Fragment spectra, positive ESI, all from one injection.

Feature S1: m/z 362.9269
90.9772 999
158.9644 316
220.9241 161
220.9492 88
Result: Reads as inorganic or metal-containing ion. RT 914 s.

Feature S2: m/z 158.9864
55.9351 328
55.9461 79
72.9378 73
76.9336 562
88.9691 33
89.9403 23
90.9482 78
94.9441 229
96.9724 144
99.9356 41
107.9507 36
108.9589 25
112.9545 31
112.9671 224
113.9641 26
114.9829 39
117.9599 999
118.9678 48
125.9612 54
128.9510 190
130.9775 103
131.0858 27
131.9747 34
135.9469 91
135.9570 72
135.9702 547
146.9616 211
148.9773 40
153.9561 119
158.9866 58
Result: Reads as inorganic or metal-containing ion. RT 917 s.

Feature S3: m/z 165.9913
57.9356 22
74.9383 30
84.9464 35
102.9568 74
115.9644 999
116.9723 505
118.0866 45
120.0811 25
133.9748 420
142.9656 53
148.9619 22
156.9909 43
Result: Reads as inorganic or metal-containing ion. RT 918 s.

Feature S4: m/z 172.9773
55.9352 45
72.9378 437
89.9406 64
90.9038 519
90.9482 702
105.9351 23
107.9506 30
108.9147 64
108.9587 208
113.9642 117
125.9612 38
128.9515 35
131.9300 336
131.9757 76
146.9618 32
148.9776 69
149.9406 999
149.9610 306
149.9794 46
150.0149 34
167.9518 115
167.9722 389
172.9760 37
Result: Reads as inorganic or metal-containing ion. RT 932 s.

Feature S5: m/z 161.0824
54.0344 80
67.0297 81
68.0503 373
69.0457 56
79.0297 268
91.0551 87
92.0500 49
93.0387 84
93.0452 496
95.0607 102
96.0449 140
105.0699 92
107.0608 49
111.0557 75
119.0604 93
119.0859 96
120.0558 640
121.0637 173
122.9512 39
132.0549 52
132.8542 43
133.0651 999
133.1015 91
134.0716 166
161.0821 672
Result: Composition C8H9N4+; not identified further. RT 961 s.
Peak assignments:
- 161.0821 precursor
- 134.0716 C7H8N3+ (loss of HCN)
- 121.0637 C6H7N3+•
- 120.0558 C6H6N3+ (loss of C2H3N)
- 119.0604 C7H7N2+ (loss of CH2N2)
- 107.0608 C6H7N2+ (loss of C2H2N2)
- 95.0607 C5H7N2+ (loss of C3H2N2)
- 93.0452 C5H5N2+ (loss of C3H4N2)
- 92.0500 C6H6N+ (loss of C2H3N3)
- 79.0297 C4H3N2+ (loss of C4H6N2)
- 69.0457 C3H5N2+ (loss of C5H4N2)
- 68.0503 C4H6N+ (loss of C4H3N3)
- 67.0297 C3H3N2+ (loss of C5H6N2)
- 54.0344 C3H4N+ (loss of C5H5N3)

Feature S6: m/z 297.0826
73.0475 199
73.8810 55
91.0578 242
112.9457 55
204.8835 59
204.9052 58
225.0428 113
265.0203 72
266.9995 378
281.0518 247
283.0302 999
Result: Probably not a sample metabolite as such: iron adduct ion, FeC10H25O4S+. RT 1006 s.

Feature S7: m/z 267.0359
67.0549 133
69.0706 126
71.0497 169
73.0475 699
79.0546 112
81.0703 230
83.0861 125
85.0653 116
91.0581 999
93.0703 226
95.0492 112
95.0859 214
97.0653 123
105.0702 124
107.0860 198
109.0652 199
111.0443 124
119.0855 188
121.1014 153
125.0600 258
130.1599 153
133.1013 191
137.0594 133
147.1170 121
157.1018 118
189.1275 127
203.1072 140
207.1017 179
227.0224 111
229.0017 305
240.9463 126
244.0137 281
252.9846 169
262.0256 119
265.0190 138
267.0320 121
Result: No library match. No formula scored well. Low-mass fragments fit 111.0443 C6H7O2+. RT 1013 s.

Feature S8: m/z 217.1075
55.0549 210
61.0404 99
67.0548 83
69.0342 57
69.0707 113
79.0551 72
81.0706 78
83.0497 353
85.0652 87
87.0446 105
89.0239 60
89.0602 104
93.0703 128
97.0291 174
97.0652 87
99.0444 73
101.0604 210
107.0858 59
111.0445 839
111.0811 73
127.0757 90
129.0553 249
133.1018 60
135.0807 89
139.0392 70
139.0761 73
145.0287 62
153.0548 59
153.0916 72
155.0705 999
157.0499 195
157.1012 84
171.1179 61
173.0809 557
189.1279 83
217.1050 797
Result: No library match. No formula scored well. Mass differences fit C6H10O5 to 55.0549. Low-mass fragments fit 171.1179 C13H15+, 157.0499 C7H9O4+, 155.0705 C8H11O3+, 153.0916 C9H13O2+, 139.0761 C8H11O2+, 129.0553 C6H9O3+, 127.0757 C7H11O2+, 111.0811 C7H11O+, 111.0445 C6H7O2+, 107.0858 C8H11+, 101.0604 C5H9O2+, 99.0444 C5H7O2+, 97.0652 C6H9O+, 97.0291 C5H5O2+, 93.0703 C7H9+, 89.0602 C4H9O2+, 89.0239 C3H5O3+, 87.0446 C4H7O2+, 85.0652 C5H9O+, 83.0497 C5H7O+, 81.0706 C6H9+, 69.0342 C4H5O+, 67.0548 C5H7+, 55.0549 C4H7+. RT 1014 s.

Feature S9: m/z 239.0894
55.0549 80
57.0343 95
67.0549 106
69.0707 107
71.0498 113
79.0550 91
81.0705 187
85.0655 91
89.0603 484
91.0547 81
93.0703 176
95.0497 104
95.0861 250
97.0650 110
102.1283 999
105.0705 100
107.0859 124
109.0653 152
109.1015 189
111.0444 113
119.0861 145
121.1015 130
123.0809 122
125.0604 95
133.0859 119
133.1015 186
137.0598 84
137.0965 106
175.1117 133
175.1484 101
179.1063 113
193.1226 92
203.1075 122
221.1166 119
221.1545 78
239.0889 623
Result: C10H16NaO5+; most likely C10H16O5 as [M+Na]+. No structure assigned. This ion alone may not settle the call. RT 1014 s.
Peak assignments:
- 239.0889 precursor
- 137.0965 C9H13O+ (loss of CH3NaO4)
- 137.0598 C8H9O2+ (loss of C2H7NaO3)
- 133.0859 C6H13O3+ (loss of C4H3NaO2)
- 125.0604 C7H9O2+ (loss of C3H7NaO3)
- 123.0809 C8H11O+ (loss of C2H5NaO4)
- 121.1015 C9H13+ (loss of CH3NaO5)
- 119.0861 C9H11+ (loss of CH5NaO5)
- 111.0444 C6H7O2+ (loss of C4H9NaO3)
- 109.1015 C8H13+ (loss of C2H3NaO5)
- 109.0653 C7H9O+ (loss of C3H7NaO4)
- 107.0859 C8H11+ (loss of C2H5NaO5)
- 105.0705 C8H9+ (loss of C2H7NaO5)
- 97.0650 C6H9O+ (loss of C4H7NaO4)
- 95.0861 C7H11+ (loss of C3H5NaO5)
- 95.0497 C6H7O+ (loss of C4H9NaO4)
- 93.0703 C7H9+ (loss of C3H7NaO5)
- 91.0547 C7H7+ (loss of C3H9NaO5)
- 89.0603 C4H9O2+ (loss of C6H7NaO3)
- 85.0655 C5H9O+ (loss of C5H7NaO4)
- 81.0705 C6H9+ (loss of C4H7NaO5)
- 79.0550 C6H7+ (loss of C4H9NaO5)
- 71.0498 C4H7O+ (loss of C6H9NaO4)
- 69.0707 C5H9+ (loss of C5H7NaO5)
- 67.0549 C5H7+ (loss of C5H9NaO5)
- 57.0343 C3H5O+ (loss of C7H11NaO4)
- 55.0549 C4H7+ (loss of C6H9NaO5)

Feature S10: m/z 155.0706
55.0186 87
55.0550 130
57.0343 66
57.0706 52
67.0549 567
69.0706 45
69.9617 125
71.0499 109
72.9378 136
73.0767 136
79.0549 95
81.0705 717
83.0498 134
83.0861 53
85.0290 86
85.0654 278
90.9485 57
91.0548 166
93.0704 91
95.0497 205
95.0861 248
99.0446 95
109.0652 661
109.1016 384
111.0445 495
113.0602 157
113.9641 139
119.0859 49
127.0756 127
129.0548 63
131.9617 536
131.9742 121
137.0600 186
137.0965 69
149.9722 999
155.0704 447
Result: Composition C8H11O3+; not identified further. RT 1014 s.
Peak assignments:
- 155.0704 precursor
- 137.0600 C8H9O2+ (loss of H2O)
- 129.0548 C6H9O3+ (loss of C2H2)
- 127.0756 C7H11O2+ (loss of CO)
- 113.0602 C6H9O2+ (loss of C2H2O)
- 111.0445 C6H7O2+ (loss of C2H4O)
- 109.0652 C7H9O+ (loss of CH2O2)
- 99.0446 C5H7O2+ (loss of C3H4O)
- 95.0497 C6H7O+ (loss of C2H4O2)
- 93.0704 C7H9+ (loss of CH2O3)
- 91.0548 C7H7+ (loss of CH2O2 + H2O)
- 85.0654 C5H9O+ (loss of C3H2O2)
- 85.0290 C4H5O2+ (loss of C4H6O)
- 83.0861 C6H11+ (loss of C2O3)
- 83.0498 C5H7O+ (loss of C3H4O2)
- 81.0705 C6H9+ (loss of C2H2O3)
- 79.0549 C6H7+ (loss of C2H4O3)
- 71.0499 C4H7O+ (loss of C4H4O2)
- 69.0706 C5H9+ (loss of C3H2O3)
- 67.0549 C5H7+ (loss of C3H4O3)
- 57.0706 C4H9+ (loss of C4H2O3)
- 57.0343 C3H5O+ (loss of C5H6O2)
- 55.0550 C4H7+ (loss of C4H4O3)
- 55.0186 C3H3O+ (loss of C5H8O2)

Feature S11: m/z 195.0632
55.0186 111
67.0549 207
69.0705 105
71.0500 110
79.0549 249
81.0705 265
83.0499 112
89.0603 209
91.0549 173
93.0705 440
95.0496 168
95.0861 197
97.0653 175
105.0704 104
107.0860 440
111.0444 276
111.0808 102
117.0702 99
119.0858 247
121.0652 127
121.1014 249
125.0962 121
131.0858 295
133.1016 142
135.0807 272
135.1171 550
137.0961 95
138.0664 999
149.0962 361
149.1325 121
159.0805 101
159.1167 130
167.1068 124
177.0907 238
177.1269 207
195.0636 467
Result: Best ion formula, uncertain: C8H12NaO4+. RT 1014 s.
Peak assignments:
- 195.0636 precursor
- 121.0652 C8H9O+ (loss of H3NaO3)
- 111.0808 C7H11O+ (loss of CHNaO3)
- 111.0444 C6H7O2+ (loss of C2H5NaO2)
- 97.0653 C6H9O+ (loss of C2H3NaO3)
- 95.0496 C6H7O+ (loss of C2H5NaO3)
- 93.0705 C7H9+ (loss of CH3NaO4)
- 91.0549 C7H7+ (loss of CH5NaO4)
- 89.0603 C4H9O2+ (loss of C4H3NaO2)
- 83.0499 C5H7O+ (loss of C3H5NaO3)
- 81.0705 C6H9+ (loss of C2H3NaO4)
- 79.0549 C6H7+ (loss of C2H5NaO4)
- 71.0500 C4H7O+ (loss of C4H5NaO3)
- 69.0705 C5H9+ (loss of C3H3NaO4)
- 67.0549 C5H7+ (loss of C3H5NaO4)
- 55.0186 C3H3O+ (loss of C5H9NaO3)
Possible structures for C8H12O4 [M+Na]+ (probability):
- 1,4-Cyclohexanedicarboxylic acid, O=C(O)C1CCC(C(=O)O)CC1 0.08
- not listed 0.92

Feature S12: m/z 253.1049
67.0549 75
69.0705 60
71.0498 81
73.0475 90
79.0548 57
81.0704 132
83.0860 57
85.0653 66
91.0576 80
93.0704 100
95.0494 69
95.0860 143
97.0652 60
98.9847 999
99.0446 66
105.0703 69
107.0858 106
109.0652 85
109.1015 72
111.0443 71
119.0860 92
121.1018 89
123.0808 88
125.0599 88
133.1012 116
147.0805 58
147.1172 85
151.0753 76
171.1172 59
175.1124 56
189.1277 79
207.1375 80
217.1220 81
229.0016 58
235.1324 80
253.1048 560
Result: Best ion formula, uncertain: C11H18NaO5+. This spectrum alone may not be enough to confirm it. RT 1015 s.
Peak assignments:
- 253.1048 precursor
- 151.0753 C9H11O2+ (loss of C2H7NaO3)
- 147.0805 C10H11O+ (loss of CH7NaO4)
- 133.1012 C10H13+ (loss of CH5NaO5)
- 125.0599 C7H9O2+ (loss of C4H9NaO3)
- 123.0808 C8H11O+ (loss of C3H7NaO4)
- 121.1018 C9H13+ (loss of C2H5NaO5)
- 119.0860 C9H11+ (loss of C2H7NaO5)
- 111.0443 C6H7O2+ (loss of C5H11NaO3)
- 109.1015 C8H13+ (loss of C3H5NaO5)
- 109.0652 C7H9O+ (loss of C4H9NaO4)
- 107.0858 C8H11+ (loss of C3H7NaO5)
- 105.0703 C8H9+ (loss of C3H9NaO5)
- 99.0446 C5H7O2+ (loss of C6H11NaO3)
- 97.0652 C6H9O+ (loss of C5H9NaO4)
- 95.0860 C7H11+ (loss of C4H7NaO5)
- 95.0494 C6H7O+ (loss of C5H11NaO4)
- 93.0704 C7H9+ (loss of C4H9NaO5)
- 85.0653 C5H9O+ (loss of C6H9NaO4)
- 83.0860 C6H11+ (loss of C5H7NaO5)
- 81.0704 C6H9+ (loss of C5H9NaO5)
- 79.0548 C6H7+ (loss of C5H11NaO5)
- 71.0498 C4H7O+ (loss of C7H11NaO4)
- 69.0705 C5H9+ (loss of C6H9NaO5)
- 67.0549 C5H7+ (loss of C6H11NaO5)

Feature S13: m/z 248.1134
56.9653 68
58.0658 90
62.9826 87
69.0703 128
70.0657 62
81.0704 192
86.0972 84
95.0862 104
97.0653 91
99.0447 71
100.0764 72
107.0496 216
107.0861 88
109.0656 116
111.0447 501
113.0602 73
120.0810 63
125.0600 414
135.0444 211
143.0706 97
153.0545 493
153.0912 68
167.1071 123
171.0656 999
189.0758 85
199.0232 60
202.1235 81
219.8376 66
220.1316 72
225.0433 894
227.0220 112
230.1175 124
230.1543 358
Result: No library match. No formula scored well. Low-mass fragments fit 143.0706 C7H11O3+, 125.0600 C7H9O2+, 113.0602 C6H9O2+, 111.0447 C6H7O2+, 109.0656 C7H9O+, 100.0764 C5H10NO+, 99.0447 C5H7O2+, 97.0653 C6H9O+, 86.0972 C5H12N+, 81.0704 C6H9+, 70.0657 C4H8N+, 69.0703 C5H9+, 58.0658 C3H8N+. RT 1015 s.

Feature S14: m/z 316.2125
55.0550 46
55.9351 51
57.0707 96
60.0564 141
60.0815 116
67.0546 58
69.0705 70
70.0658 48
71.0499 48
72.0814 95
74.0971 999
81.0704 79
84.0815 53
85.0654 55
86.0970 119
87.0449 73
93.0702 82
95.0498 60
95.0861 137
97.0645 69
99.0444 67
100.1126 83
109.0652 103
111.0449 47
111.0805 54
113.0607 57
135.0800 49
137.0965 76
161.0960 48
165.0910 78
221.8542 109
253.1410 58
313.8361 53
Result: Best ion formula, uncertain: C16H30NO5+. RT 1015 s.
Peak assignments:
- 165.0910 C10H13O2+ (loss of C6H17NO3)
- 161.0960 C11H13O+ (loss of C5H17NO4)
- 137.0965 C9H13O+ (loss of C7H17NO4)
- 135.0800 C9H11O+ (loss of C7H19NO4)
- 113.0607 C6H9O2+
- 111.0805 C7H11O+
- 111.0449 C6H7O2+
- 109.0652 C7H9O+
- 100.1126 C6H14N+
- 99.0444 C5H7O2+
- 97.0645 C6H9O+
- 95.0861 C7H11+
- 95.0498 C6H7O+
- 93.0702 C7H9+
- 87.0449 C4H7O2+
- 86.0970 C5H12N+
- 85.0654 C5H9O+
- 84.0815 C5H10N+
- 81.0704 C6H9+
- 74.0971 C4H12N+
- 72.0814 C4H10N+
- 71.0499 C4H7O+
- 70.0658 C4H8N+
- 69.0705 C5H9+
- 67.0546 C5H7+
- 60.0815 C3H10N+
- 57.0707 C4H9+
- 55.0550 C4H7+

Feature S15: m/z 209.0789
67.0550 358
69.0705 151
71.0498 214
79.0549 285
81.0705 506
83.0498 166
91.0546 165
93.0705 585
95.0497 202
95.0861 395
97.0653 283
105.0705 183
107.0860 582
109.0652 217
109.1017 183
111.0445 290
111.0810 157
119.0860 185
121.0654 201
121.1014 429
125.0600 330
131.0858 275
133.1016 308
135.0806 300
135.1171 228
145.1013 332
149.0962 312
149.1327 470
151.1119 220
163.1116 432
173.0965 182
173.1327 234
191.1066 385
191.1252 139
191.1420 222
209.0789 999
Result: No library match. No formula scored well. Low-mass fragments fit 125.0600 C7H9O2+, 111.0810 C7H11O+, 111.0445 C6H7O2+, 109.1017 C8H13+, 109.0652 C7H9O+, 107.0860 C8H11+, 97.0653 C6H9O+, 95.0861 C7H11+, 95.0497 C6H7O+, 93.0705 C7H9+, 83.0498 C5H7O+, 81.0705 C6H9+, 79.0549 C6H7+, 71.0498 C4H7O+, 69.0705 C5H9+, 67.0550 C5H7+. RT 1016 s.

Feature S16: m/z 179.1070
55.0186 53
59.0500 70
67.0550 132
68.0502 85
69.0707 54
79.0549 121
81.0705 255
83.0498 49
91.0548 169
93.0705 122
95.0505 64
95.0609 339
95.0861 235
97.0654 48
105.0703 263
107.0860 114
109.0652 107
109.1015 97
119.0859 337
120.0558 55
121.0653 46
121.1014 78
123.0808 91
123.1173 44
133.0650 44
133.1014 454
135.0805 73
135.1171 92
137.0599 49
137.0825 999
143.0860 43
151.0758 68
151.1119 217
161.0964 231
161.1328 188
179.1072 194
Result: Composition C11H15O2+; not identified further. RT 1016 s.
Peak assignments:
- 179.1072 precursor
- 161.0964 C11H13O+ (loss of H2O)
- 151.1119 C10H15O+ (loss of CO)
- 151.0758 C9H11O2+ (loss of C2H4)
- 143.0860 C11H11+ (loss of 2 H2O)
- 137.0599 C8H9O2+ (loss of C3H6)
- 135.1171 C10H15+ (loss of CO2)
- 135.0805 C9H11O+ (loss of C2H4O)
- 133.1014 C10H13+ (loss of CH2O2)
- 133.0650 C9H9O+ (loss of C2H6O)
- 123.1173 C9H15+ (loss of C2O2)
- 123.0808 C8H11O+ (loss of C3H4O)
- 121.1014 C9H13+ (loss of C2H2O2)
- 121.0653 C8H9O+ (loss of C3H6O)
- 119.0859 C9H11+ (loss of C2H4O2)
- 109.1015 C8H13+ (loss of C3H2O2)
- 109.0652 C7H9O+ (loss of C4H6O)
- 107.0860 C8H11+ (loss of C3H4O2)
- 105.0703 C8H9+ (loss of C3H6O2)
- 95.0861 C7H11+ (loss of C4H4O2)
- 95.0505 C6H7O+ (loss of C5H8O)
- 93.0705 C7H9+ (loss of C4H6O2)
- 91.0548 C7H7+ (loss of C4H8O2)
- 83.0498 C5H7O+ (loss of C6H8O)
- 81.0705 C6H9+ (loss of C5H6O2)
- 79.0549 C6H7+ (loss of C5H8O2)
- 69.0707 C5H9+ (loss of C6H6O2)
- 67.0550 C5H7+ (loss of C6H8O2)
- 59.0500 C3H7O+ (loss of C8H8O)
- 55.0186 C3H3O+ (loss of C8H12O)
Possible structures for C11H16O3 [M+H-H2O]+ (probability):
- Loliolide, CC1(C)CC(O)CC2(C)OC(=O)C=C12 0.30
- not listed 0.70

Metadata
MS platform: Q Exactive HF
Method: native setup
Run type: pooled QC
Title: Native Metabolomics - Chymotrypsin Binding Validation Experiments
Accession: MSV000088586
